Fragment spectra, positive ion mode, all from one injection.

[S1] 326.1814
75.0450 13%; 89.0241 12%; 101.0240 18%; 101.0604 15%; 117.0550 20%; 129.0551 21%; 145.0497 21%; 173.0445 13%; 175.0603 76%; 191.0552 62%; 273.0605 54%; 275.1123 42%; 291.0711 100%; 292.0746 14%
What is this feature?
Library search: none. No confident formula. By mass alone: 117.0550 C5H9O3+, 101.0604 C5H9O2+, 101.0240 C4H5O3+, 89.0241 C3H5O3+, 75.0450 C3H7O2+. RT 113 s.

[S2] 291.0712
57.0346 45% [C3H5O+]; 73.0658 24% [C4H9O+]; 75.0450 39% [C3H7O2+]; 89.0242 50% [C3H5O3+]; 101.0241 100% [C4H5O3+]; 101.0605 36% [C5H9O2+]; 105.0375 86%; 115.0395 20% [C5H7O3+]; 145.0499 27% [C6H9O4+]; 150.9512 26%; 173.0450 18% [C7H9O5+]; 175.0605 32% [C7H11O5+]; 191.0553 20% [C7H11O6+]; 225.0733 20%
Annotation?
Tentative composition C11H15O9+. RT 113 s.

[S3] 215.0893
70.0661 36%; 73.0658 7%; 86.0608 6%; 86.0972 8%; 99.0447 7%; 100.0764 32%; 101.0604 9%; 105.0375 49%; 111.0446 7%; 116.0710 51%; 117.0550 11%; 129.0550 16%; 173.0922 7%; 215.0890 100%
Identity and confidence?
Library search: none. No confident formula. By mass alone: 173.0922 C7H13N2O3+, 117.0550 C5H9O3+, 101.0604 C5H9O2+, 86.0608 C4H8NO+, 73.0658 C4H9O+. RT 113 s.

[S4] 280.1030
86.0608 29%; 101.0604 24% [C5H9O2+]; 105.0375 24%; 117.0550 47% [C5H9O3+]; 120.0812 100%; 132.0659 75%; 144.0658 35%; 145.0499 35% [C6H9O4+]; 152.9517 42%; 162.9737 25%; 180.9845 50%; 198.1127 25%; 218.9801 45%; 245.0654 51% [C10H13O7+ (loss of H2O + NH3)]
What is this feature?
Tentative composition C10H18NO8+. A better scan would help confirm this. RT 113 s.

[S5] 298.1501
73.0658 15% [C4H9O+]; 75.0451 8% [C3H7O2+]; 89.0241 9% [C3H5O3+]; 93.0555 5% [C3H9O3+]; 101.0604 7% [C5H9O2+]; 103.0396 7% [C4H7O3+]; 145.0498 29% [C6H9O4+]; 173.0446 10%; 189.0760 5% [C8H13O5+]; 191.0553 46%; 237.9596 6%; 245.1020 45% [C11H17O6+ (loss of 2 H2O + NH3)]; 263.1126 100% [C11H19O7+ (loss of H2O + NH3)]; 264.1159 15%
Best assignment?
Ion C11H24NO8+, likely [M+NH4]+ of C11H20O8; structure open. A better scan would help confirm this. RT 114 s.

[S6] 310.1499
73.0658 37% [C4H9O+]; 75.0450 23% [C3H7O2+]; 101.0240 37% [C4H5O3+]; 101.0604 90% [C5H9O2+]; 119.0529 18%; 143.0706 24% [C7H11O3+]; 175.0603 60% [C7H11O5+]; 185.0448 35%; 185.0808 16% [C9H13O4+]; 203.0553 43%; 259.0812 47%; 275.1124 100% [C12H19O7+ (loss of H2O + NH3)]; 276.1161 16%; 277.0920 30%
Identity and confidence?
Ion C12H24NO8+, likely [M+NH4]+ of C12H20O8; structure open. RT 114 s.

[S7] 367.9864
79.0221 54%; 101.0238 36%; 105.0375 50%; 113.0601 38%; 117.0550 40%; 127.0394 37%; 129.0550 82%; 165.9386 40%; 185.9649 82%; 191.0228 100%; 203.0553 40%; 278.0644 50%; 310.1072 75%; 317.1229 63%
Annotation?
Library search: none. Tentative formulas, best first: C9H12N3O7P2S+ 0.13. By mass alone: 129.0550 C6H9O3+, 127.0394 C6H7O3+, 117.0550 C5H9O3+, 113.0601 C6H9O2+, 101.0238 C4H5O3+. RT 114 s.

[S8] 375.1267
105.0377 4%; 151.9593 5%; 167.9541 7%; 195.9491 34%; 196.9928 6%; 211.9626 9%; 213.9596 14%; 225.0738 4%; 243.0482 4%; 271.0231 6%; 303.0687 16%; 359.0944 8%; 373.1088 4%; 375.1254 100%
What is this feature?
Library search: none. No confident formula. RT 114 s.

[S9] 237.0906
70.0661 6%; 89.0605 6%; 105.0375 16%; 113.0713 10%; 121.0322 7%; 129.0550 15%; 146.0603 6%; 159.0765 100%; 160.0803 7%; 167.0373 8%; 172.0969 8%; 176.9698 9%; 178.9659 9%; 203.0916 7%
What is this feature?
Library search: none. Tentative formulas, best first: C8H17N2O4S+ 0.35. By mass alone: 159.0765 C6H11N2O3+, 129.0550 C6H9O3+, 113.0713 C5H9N2O+, 89.0605 C4H9O2+, 70.0661 C4H8N+. RT 114 s.

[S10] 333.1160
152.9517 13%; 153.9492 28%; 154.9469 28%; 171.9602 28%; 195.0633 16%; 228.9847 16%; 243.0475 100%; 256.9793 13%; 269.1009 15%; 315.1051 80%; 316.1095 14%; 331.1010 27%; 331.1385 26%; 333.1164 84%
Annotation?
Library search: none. Tentative formulas, best first: C12H22NaO9+ 0.28; C18H21O4S+ 0.09. Losses from the precursor: CH2O2 + H2O to 269.1009. RT 115 s.

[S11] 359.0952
107.0497 9% [C7H7O+]; 117.0551 10% [C5H9O3+]; 129.0552 4% [C6H9O3+]; 135.0444 17% [C8H7O2+]; 151.0392 18% [C8H7O3+]; 152.9515 4%; 179.0342 30% [C9H7O4+]; 203.0920 4% [C9H15O5+]; 225.0697 6%; 243.0471 3% [C8H12NaO7+]; 243.0837 5% [C9H16NaO6+]; 245.0639 3% [C8H14NaO7+]; 299.1101 3%; 359.0946 100% [precursor]
What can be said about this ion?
Ion C13H20NaO10+, likely [M+Na]+ of C13H20O10; structure open. This ion alone may not settle the call. RT 115 s.

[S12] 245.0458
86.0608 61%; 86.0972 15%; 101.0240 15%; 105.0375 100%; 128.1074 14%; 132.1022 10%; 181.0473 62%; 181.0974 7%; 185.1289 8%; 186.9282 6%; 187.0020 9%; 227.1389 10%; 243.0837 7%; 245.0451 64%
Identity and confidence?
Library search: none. No confident formula. By mass alone: 86.0608 C4H8NO+. RT 115 s.

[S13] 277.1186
57.0346 23% [C3H5O+]; 73.0658 64% [C4H9O+]; 75.0450 20% [C3H7O2+]; 85.0292 76% [C4H5O2+]; 86.0608 60% [C4H8NO+]; 101.0240 40% [C4H5O3+]; 101.0604 46% [C5H9O2+]; 120.0812 71% [C8H10N+]; 131.0343 33% [C5H7O4+]; 132.0659 65% [C5H10NO3+]; 136.0760 100% [C8H10NO+]; 146.0603 59% [C9H8NO+]; 159.0653 27% [C7H11O4+]; 277.1182 98%
Identity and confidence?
Tentatively cyclo(3-Hydroxy-Pro-Tyr), O=C1NC(Cc2ccc(O)cc2)C(=O)N2CC(O)CC12 or a related isomer (C14H16N2O4, [M+H]+). Likely class: Carboxylic acids and derivatives. RT 115 s.
Ranked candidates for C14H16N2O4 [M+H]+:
cyclo(3-Hydroxy-Pro-Tyr), O=C1NC(Cc2ccc(O)cc2)C(=O)N2CC(O)CC12, p=10%
not listed, p=90%

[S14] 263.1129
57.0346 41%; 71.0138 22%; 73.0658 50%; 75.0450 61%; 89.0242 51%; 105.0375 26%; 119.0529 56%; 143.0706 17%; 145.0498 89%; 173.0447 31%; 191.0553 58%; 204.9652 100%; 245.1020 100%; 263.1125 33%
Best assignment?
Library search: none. No confident formula. By mass alone: 89.0242 C3H5O3+, 75.0450 C3H7O2+, 73.0658 C4H9O+, 71.0138 C3H3O2+. RT 115 s.

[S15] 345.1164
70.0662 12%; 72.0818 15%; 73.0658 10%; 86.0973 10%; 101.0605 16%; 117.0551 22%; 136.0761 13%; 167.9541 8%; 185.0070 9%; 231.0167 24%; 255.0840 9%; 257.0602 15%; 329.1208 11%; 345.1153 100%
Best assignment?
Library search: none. No confident formula. By mass alone: 136.0761 C8H10NO+, 117.0551 C5H9O3+, 101.0605 C5H9O2+, 86.0973 C5H12N+, 72.0818 C4H10N+, 70.0662 C4H8N+. Possible markers: 136.0761 (tyrosine immonium), 86.0973 (leucine or isoleucine immonium), 70.0662 (proline immonium). RT 116 s.

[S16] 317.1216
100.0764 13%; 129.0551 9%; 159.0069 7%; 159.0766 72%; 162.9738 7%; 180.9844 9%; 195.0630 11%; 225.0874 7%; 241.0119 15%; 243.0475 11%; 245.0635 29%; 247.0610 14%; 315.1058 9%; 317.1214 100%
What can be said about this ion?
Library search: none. No confident formula. By mass alone: 159.0766 C6H11N2O3+, 129.0551 C6H9O3+, 100.0764 C5H10NO+. RT 116 s.

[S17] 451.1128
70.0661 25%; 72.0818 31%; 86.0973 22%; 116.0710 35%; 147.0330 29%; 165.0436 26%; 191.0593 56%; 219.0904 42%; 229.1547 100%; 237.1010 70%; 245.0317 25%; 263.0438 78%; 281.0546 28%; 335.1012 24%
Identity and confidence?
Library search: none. Tentative formulas, best first: C16H24N2O11P+ 0.13. By mass alone: 116.0710 C5H10NO2+, 86.0973 C5H12N+, 72.0818 C4H10N+, 70.0661 C4H8N+. Possible markers: 86.0973 (leucine or isoleucine immonium), 70.0661 (proline immonium). RT 116 s.

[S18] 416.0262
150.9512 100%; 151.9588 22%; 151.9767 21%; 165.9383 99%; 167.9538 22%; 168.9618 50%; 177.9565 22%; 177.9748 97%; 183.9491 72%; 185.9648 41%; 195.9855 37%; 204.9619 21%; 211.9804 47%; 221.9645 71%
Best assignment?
Reads as inorganic or metal-containing ion. RT 116 s.

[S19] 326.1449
101.0241 8% [C4H5O3+]; 101.0604 100% [C5H9O2+]; 115.0758 8% [C6H11O2+]; 117.0550 33% [C5H9O3+]; 129.0552 12% [C6H9O3+]; 145.0498 13% [C6H9O4+]; 175.0604 21% [C7H11O5+]; 175.0967 28% [C8H15O4+]; 191.0553 13% [C7H11O6+]; 246.1125 11%; 249.0575 10%; 266.1171 13%; 273.0963 8%; 275.1125 18%
What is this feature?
Ion C12H24NO9+, likely [M+NH4]+ of C12H20O9; structure open. RT 116 s.

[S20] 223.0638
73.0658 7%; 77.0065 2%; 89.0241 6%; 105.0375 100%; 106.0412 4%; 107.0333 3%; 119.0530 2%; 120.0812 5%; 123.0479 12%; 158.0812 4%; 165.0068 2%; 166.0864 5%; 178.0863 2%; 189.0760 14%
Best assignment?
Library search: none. No confident formula. Losses from the precursor: H2S to 189.0760. By mass alone: 89.0241 C3H5O3+, 73.0658 C4H9O+. RT 117 s.

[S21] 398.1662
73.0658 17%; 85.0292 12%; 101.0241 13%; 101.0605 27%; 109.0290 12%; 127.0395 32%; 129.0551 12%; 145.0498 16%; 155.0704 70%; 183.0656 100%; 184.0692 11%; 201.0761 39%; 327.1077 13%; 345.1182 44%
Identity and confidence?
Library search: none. No confident formula. By mass alone: 129.0551 C6H9O3+, 127.0395 C6H7O3+, 109.0290 C6H5O2+, 101.0605 C5H9O2+, 101.0241 C4H5O3+, 85.0292 C4H5O2+, 73.0658 C4H9O+. RT 117 s.

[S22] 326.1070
101.0605 100% [C5H9O2+]; 117.0550 38% [C5H9O3+]; 129.0551 17% [C6H9O3+]; 145.0498 16% [C6H9O4+]; 175.0606 21% [C7H11O5+]; 175.0966 26% [C8H15O4+]; 191.0552 12% [C7H11O6+]; 246.1125 14%; 248.0740 15%; 249.0570 13%; 275.1125 15%; 290.0843 11%; 291.1074 12%; 326.1046 26%
What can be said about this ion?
Ion C11H20NO10+, likely [M+NH4]+ of C11H16O10; structure open. RT 117 s.

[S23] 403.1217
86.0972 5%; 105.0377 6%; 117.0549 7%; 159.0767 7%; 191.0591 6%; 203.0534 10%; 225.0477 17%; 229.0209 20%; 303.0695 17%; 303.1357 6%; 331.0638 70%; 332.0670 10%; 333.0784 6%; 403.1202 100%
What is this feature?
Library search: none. No confident formula. By mass alone: 159.0767 C6H11N2O3+, 117.0549 C5H9O3+, 86.0972 C5H12N+. RT 117 s.

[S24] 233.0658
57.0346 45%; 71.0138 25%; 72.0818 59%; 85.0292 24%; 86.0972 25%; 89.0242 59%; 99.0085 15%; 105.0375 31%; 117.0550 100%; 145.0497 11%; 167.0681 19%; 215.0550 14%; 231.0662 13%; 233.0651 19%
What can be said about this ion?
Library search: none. No confident formula. Losses from the precursor: H2O to 215.0550, C6H10O5 to 71.0138, C6H8O6 to 57.0346. By mass alone: 117.0550 C5H9O3+, 99.0085 C4H3O3+, 89.0242 C3H5O3+, 85.0292 C4H5O2+, 71.0138 C3H3O2+. RT 118 s.

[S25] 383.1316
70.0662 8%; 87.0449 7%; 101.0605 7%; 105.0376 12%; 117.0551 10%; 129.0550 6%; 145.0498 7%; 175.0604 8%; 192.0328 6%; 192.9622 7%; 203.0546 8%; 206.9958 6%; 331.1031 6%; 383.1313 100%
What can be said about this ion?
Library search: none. No confident formula. By mass alone: 129.0550 C6H9O3+, 117.0551 C5H9O3+, 101.0605 C5H9O2+, 87.0449 C4H7O2+, 70.0662 C4H8N+. Possible markers: 70.0662 (proline immonium). RT 118 s.

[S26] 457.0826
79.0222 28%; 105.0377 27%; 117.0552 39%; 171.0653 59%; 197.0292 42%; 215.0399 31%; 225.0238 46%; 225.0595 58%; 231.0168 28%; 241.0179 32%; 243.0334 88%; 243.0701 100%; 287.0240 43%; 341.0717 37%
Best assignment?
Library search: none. Tentative formulas, best first: C23H16F3N2O3S+ 0.57. The first would be C23H15F3N2O3S as [M+H]+. If C23H16F3N2O3S+: fragments: 341.0717 C21H10FN2O2+, 225.0595 C11H13O3S+, 117.0552 C5H9O3+, 105.0377 C4H9OS+, 79.0222 C2H7OS+. RT 118 s.

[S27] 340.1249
72.0818 18%; 73.0658 13% [C4H9O+]; 101.0605 21% [C5H9O2+]; 117.0550 19% [C5H9O3+]; 118.0867 26%; 143.0707 20% [C7H11O3+]; 150.9512 40%; 166.1228 36% [C10H16NO+]; 168.9618 18% [C2HO9+]; 175.0605 17% [C7H11O5+]; 212.1283 100%; 230.1209 18%; 252.0478 13%; 276.1266 27%
Which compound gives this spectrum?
Tentative composition C12H22NO10+. A better scan would help confirm this. RT 118 s.

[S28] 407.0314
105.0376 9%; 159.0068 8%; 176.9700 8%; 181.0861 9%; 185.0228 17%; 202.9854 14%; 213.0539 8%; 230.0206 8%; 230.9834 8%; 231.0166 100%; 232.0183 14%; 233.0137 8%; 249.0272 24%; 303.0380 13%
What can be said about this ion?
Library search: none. Tentative formulas, best first: C14H16ClN2O8S+ 0.22. RT 118 s.

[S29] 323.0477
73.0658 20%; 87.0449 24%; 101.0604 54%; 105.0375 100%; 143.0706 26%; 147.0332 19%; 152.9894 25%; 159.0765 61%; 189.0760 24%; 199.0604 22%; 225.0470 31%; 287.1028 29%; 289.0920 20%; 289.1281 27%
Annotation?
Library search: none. No confident formula. By mass alone: 101.0604 C5H9O2+, 87.0449 C4H7O2+. RT 118 s.

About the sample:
Organism or sample type: Fusarium fujikuroi
Mass spectrometer: Q Exactive
Material: culture extract
Medium: low-nitrogen ICI medium (6 mM NH4NO3)
Treatment: unconditioned medium control
Study: Fusarium
